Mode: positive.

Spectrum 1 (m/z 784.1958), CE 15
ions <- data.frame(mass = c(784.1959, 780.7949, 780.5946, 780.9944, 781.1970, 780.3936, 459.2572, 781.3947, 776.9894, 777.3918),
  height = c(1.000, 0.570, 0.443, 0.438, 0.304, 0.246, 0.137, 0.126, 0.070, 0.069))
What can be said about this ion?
Formula: undetermined. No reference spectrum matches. The spectrum may be mixed. Eluted at 4.0 min.

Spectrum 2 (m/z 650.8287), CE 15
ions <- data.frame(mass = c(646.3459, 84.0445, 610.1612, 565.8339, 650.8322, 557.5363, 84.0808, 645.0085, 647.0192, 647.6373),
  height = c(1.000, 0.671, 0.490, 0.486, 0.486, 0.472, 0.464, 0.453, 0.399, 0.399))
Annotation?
Formula: undetermined. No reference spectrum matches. The spectrum may be mixed. Eluted at 3.9 min.

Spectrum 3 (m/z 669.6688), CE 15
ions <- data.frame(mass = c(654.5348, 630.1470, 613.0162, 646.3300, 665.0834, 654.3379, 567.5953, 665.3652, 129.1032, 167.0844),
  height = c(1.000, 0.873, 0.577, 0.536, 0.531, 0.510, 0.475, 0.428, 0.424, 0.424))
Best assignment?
Likely multiply charged ion. Another ion of the same compound would help confirm this. (p = 0.90) The spectrum may be mixed. Eluted at 3.9 min.

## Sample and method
Acquired on: Waters SYNAPT G2-S
